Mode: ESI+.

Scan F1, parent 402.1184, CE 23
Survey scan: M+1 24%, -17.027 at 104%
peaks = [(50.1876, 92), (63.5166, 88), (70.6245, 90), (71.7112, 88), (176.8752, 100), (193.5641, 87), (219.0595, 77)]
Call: Tentative composition C20H20NO8+. Another ion of the same compound would help confirm this. Much of the strong signal is not assigned to this ion. It comes off at 2.8 min.

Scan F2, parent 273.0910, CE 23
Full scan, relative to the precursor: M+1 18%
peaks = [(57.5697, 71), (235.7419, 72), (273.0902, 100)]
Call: Tentative composition C19H13O2+. A better scan would help confirm this. Much of the strong signal is not assigned to this ion. It comes off at 2.8 min.

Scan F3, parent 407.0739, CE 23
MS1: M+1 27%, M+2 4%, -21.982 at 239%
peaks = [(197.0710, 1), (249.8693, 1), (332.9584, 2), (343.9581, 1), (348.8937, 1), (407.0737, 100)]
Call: Tentative composition C20H16NaO8+. Another ion of the same compound would help confirm this. It comes off at 2.8 min.

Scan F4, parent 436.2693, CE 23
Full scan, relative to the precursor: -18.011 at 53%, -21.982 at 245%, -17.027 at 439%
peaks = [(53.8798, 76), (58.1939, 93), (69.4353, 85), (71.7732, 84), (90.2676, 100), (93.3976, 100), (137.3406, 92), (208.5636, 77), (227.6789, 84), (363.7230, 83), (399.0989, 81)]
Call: Tentative composition C24H38NO6+. Another ion of the same compound would help confirm this. Much of the strong signal is not assigned to this ion. It comes off at 2.8 min.

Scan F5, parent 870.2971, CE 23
peaks = [(102.1277, 100, "C6H16N+"), (117.8969, 6), (158.8692, 5), (261.3219, 6), (472.2710, 6), (568.4131, 7), (599.1165, 28, "C32H23O12+"), (600.0292, 6), (600.1171, 13), (709.5452, 8)]
Call: Tentative composition C46H48NO16+. Another ion of the same compound would help confirm this. It comes off at 2.8 min.

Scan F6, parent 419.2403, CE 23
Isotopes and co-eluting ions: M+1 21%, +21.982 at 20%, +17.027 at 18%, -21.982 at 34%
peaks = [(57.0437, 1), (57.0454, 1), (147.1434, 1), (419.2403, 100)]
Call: Tentative composition C22H36NaO6+. Another ion of the same compound would help confirm this. It comes off at 2.9 min.

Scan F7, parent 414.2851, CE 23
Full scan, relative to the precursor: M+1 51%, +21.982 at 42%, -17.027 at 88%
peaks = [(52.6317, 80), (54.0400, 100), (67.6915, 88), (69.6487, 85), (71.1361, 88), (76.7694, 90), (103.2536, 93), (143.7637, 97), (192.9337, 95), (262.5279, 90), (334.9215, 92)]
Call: Tentative composition C22H40NO6+. Another ion of the same compound would help confirm this. Much of the strong signal is not assigned to this ion. It comes off at 2.9 min.

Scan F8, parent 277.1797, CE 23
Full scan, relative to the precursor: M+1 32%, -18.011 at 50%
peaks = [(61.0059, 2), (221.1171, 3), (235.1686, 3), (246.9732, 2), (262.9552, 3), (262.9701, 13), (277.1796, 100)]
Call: Composition C17H25O3+; not identified further. A better scan would help confirm this. It comes off at 2.9 min.

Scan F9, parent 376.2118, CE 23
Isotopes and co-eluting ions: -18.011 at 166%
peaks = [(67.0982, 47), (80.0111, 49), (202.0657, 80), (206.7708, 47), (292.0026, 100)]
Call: Tentative composition C21H30NO5+. Much of the strong signal is not assigned to this ion. It comes off at 2.9 min.

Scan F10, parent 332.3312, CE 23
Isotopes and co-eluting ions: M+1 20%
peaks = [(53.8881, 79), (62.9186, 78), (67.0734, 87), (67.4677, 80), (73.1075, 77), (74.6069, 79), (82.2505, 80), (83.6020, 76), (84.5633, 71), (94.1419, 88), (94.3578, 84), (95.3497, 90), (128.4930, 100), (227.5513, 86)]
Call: Tentative composition C23H42N+. Much of the strong signal is not assigned to this ion. It comes off at 2.9 min.

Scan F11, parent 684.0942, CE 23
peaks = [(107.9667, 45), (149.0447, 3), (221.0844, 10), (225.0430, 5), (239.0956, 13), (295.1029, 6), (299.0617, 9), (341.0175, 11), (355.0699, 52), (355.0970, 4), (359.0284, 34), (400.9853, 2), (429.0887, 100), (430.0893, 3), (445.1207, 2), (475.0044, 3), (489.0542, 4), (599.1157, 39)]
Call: Reads as siloxane background ion. The spectrum may be mixed. It comes off at 2.9 min.

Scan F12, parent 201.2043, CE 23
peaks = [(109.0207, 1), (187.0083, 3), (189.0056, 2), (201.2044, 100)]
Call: Tentative composition C12H26NO+. The selected precursor is its M+1 isotope peak. It comes off at 2.9 min.

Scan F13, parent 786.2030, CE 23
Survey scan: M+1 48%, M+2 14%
peaks = [(193.0495, 25, "C10H9O4+"), (385.0915, 3), (769.1755, 100, "C40H33O16+ (NH3 lost)"), (770.1789, 4)]
Call: Likely O=C1OCCOC(=O)c2ccc(cc2)C(=O)OCCOC(=O)c2ccc(cc2)C(=O)OCCOC(=O)c2ccc(cc2)C(=O)OCCOC(=O)c2ccc1cc2 (C40H32O16, [M+NH4]+). It comes off at 2.9 min.
Structure candidates for C40H32O16 [M+NH4]+, most likely first: 0.72 O=C1OCCOC(=O)c2ccc(cc2)C(=O)OCCOC(=O)c2ccc(cc2)C(=O)OCCOC(=O)c2ccc(cc2)C(=O)OCCOC(=O)c2ccc1cc2; 0.28 none of these

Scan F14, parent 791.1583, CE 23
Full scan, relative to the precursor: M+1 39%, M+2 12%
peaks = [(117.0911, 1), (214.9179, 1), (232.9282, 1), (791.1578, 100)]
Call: Tentative composition C40H32NaO16+. Another ion of the same compound would help confirm this. It comes off at 2.9 min.

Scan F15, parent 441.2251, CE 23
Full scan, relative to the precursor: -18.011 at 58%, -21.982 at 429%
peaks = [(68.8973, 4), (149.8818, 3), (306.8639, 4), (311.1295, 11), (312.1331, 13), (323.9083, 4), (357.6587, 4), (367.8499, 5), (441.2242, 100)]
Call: Tentative composition C24H34NaO6+. A better scan would help confirm this. It comes off at 2.9 min.

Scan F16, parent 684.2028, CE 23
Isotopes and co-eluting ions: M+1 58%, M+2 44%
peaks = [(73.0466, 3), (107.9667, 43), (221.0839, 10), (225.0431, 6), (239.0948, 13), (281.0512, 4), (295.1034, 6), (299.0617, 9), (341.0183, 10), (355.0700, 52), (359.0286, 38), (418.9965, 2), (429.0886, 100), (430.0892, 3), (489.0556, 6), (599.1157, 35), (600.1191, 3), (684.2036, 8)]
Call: Reads as siloxane background ion. It comes off at 2.9 min.

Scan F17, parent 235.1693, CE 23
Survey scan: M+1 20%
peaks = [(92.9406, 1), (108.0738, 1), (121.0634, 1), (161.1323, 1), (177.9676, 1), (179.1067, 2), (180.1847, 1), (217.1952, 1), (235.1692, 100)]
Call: Tentative composition C15H23O2+. It comes off at 2.9 min.

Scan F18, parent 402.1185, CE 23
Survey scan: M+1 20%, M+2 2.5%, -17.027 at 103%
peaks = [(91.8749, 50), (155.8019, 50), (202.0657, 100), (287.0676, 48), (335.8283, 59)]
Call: Tentative composition C20H20NO8+. Another ion of the same compound would help confirm this. Much of the strong signal is not assigned to this ion. It comes off at 3.0 min.

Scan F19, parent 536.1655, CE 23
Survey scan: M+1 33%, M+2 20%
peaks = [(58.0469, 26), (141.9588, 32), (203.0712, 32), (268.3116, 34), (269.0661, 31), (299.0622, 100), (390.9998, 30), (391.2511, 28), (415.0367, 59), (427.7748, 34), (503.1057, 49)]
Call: Reads as siloxane background ion. A better scan would help confirm this. It comes off at 3.0 min.

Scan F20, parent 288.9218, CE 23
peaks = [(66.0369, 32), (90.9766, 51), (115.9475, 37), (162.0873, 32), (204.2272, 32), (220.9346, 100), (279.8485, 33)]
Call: Reads as inorganic or metal-containing ion. It comes off at 3.0 min.

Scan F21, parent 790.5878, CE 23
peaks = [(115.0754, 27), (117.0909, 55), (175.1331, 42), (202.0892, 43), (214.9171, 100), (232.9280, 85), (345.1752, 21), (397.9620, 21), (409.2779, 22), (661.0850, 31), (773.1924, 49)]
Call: Composition C39H84NO14+; not identified further. Much of the strong signal is not assigned to this ion. The spectrum may be mixed. It comes off at 3.0 min.

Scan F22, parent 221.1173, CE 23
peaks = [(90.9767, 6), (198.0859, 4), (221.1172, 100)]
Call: Tentative composition C13H17O3+. A better scan would help confirm this. The spectrum may be mixed. It comes off at 3.0 min.

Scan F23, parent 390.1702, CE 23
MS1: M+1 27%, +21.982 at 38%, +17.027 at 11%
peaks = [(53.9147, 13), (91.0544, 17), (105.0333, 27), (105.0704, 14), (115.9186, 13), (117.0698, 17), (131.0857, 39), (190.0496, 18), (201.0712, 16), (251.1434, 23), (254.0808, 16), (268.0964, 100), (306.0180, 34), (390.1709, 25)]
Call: No formula scored well. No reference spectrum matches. It comes off at 3.0 min.

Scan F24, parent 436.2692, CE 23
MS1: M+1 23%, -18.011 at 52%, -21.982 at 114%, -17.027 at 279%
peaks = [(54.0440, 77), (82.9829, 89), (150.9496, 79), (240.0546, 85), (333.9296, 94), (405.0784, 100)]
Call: Tentative composition C24H38NO6+. Another ion of the same compound would help confirm this. Much of the strong signal is not assigned to this ion. It comes off at 3.0 min.

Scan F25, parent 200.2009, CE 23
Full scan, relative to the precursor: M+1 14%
peaks = [(88.0756, 1, "C4H10NO+"), (102.0913, 1, "C5H12NO+ (C7H14 lost)"), (200.2009, 100, "precursor")]
Call: [M+H]+ of C12H25NO; a weak lead is Dodecanamide, CCCCCCCCCCCC(N)=O or something close to it. It comes off at 3.0 min.
Structure candidates for C12H25NO [M+H]+, most likely first: 0.60 Dodecanamide, CCCCCCCCCCCC(N)=O; 0.40 none of these

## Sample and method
Source: Homo sapiens
Mass spectrometer: Thermo Orbitrap Exploris 240
This injection: strain: HFF-hTERT fibroblasts; treatment: mock infection; time: 24 hours post infection; material: cultured fibroblast cells; sample source: Primary human fibroblast cells (HFF); infection status: Uninfected
Study: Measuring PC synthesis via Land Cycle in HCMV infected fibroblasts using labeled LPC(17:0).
